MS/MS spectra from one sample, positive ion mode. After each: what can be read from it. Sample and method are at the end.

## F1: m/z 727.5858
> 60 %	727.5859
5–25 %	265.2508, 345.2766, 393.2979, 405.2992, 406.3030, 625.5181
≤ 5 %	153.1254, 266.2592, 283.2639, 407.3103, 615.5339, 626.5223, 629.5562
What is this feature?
Best ion formula, uncertain: C44H80NaO6+. A better scan would help confirm this. Estimated probability 0.60. RT = 9.0 min

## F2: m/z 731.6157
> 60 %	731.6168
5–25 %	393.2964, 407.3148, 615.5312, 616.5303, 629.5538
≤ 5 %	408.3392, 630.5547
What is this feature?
Best ion formula, uncertain: C46H83O6+. A better scan would help confirm this. RT = 9.1 min

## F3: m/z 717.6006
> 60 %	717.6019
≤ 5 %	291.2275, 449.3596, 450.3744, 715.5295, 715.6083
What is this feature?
Best ion formula, uncertain: C43H82NaO6+. A better scan would help confirm this. Estimated probability 0.73. RT = 9.1 min

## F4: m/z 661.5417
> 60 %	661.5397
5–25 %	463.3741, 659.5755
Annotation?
Best ion formula, uncertain: C39H74NaO6+. RT = 9.1 min

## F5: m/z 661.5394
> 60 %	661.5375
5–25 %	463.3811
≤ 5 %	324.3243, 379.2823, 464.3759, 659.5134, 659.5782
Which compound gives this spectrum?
Best ion formula, uncertain: C39H74NaO6+. A better scan would help confirm this. RT = 9.2 min

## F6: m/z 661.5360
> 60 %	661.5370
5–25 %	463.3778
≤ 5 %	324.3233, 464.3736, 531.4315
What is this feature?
Best ion formula, uncertain: C39H74NaO6+. RT = 9.3 min

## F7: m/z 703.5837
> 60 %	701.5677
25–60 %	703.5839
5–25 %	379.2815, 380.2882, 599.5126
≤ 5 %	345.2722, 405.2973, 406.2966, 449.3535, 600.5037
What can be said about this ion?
Best ion formula, uncertain: C42H80NaO6+. A better scan would help confirm this. RT = 9.3 min

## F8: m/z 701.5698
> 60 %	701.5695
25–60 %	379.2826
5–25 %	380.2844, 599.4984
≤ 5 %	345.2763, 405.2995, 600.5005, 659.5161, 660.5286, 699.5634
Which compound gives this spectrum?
Best ion formula, uncertain: C42H78NaO6+. RT = 9.3 min

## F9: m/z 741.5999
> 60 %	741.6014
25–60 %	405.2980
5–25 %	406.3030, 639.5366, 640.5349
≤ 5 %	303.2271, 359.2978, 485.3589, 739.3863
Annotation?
Best ion formula, uncertain: C47H81O6+. A better scan would help confirm this. RT = 9.4 min

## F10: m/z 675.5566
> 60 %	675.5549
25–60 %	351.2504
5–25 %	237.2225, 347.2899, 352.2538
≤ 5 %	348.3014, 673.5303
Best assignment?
Best ion formula, uncertain: C40H76NaO6+. A better scan would help confirm this. Estimated probability 0.52. RT = 9.4 min

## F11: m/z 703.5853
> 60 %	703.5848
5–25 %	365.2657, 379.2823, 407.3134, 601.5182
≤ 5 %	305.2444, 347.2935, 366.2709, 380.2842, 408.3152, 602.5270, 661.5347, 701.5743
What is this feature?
Best ion formula, uncertain: C42H80NaO6+. RT = 9.5 min

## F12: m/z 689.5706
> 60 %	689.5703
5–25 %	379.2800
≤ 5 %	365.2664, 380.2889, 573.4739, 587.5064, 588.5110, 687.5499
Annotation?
Best ion formula, uncertain: C41H78NaO6+. RT = 9.5 min

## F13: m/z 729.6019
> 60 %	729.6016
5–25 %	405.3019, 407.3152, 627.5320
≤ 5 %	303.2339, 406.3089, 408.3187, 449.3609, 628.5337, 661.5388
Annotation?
Likely formula C44H82O6 ([M+Na]+, ion C44H82NaO6+). Class: Glycerolipids. A better scan would help confirm this. Estimated probability 0.82. RT = 9.5 min

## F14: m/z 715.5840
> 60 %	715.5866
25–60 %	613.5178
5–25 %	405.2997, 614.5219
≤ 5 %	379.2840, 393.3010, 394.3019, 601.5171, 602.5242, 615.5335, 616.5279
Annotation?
Best ion formula, uncertain: C43H80NaO6+. RT = 9.7 min

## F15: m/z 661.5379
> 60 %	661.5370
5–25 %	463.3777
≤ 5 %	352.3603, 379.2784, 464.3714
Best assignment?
The ion is C39H74NaO6+. A better scan would help confirm this. RT = 9.8 min

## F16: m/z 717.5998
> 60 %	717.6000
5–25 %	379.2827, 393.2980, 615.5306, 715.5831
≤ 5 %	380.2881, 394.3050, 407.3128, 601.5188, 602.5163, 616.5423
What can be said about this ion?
Likely formula C43H82O6 ([M+Na]+, ion C43H82NaO6+). Class: Glycerolipids. A better scan would help confirm this. Estimated probability 0.83. RT = 9.8 min

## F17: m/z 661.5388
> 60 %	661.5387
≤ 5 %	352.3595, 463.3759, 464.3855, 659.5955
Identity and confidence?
Best ion formula, uncertain: C41H73O6+. RT = 9.9 min

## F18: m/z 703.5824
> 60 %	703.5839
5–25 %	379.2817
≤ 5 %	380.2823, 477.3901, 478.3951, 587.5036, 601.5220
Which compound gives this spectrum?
Best ion formula, uncertain: C42H80NaO6+. RT = 10.0 min

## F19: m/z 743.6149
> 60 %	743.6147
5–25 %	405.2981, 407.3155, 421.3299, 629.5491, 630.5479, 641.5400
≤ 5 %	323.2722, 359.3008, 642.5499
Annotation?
Best ion formula, uncertain: C47H83O6+. A better scan would help confirm this. Estimated probability 0.75. RT = 10.0 min.
Structure candidates for C47H82O6 [M+H]+, most likely first: CCCCCCCCCCCCCCCC(=O)OCC(COC(=O)CCCCCCCCCCCCCCC)OCc1ccc(C(=O)C(C)(C)C)cc1 (17%); CCCCCCCCCCCCCCCC(=O)OCC(COCc1ccc(C(=O)C(C)(C)C)cc1)OC(=O)CCCCCCCCCCCCCCC (9%); not listed (74%)

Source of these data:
Mass spectrometer: maXis
Study design: Synthetic mixtures of acyl esters were made by esterification with fatty acids of different chain lengths and analysed by LC-MS/MS to create reference MS/MS spectra. These spectra support reverse metabolomics searches of public data. No biological comparison is designed.
Sample: run type: standard; material: synthetic acyl ester mixture with fatty acid C5:0; method: LC-MS/MS, maXis Q-ToF, positive mode
Project: Synthetic mixtures of acyl esters
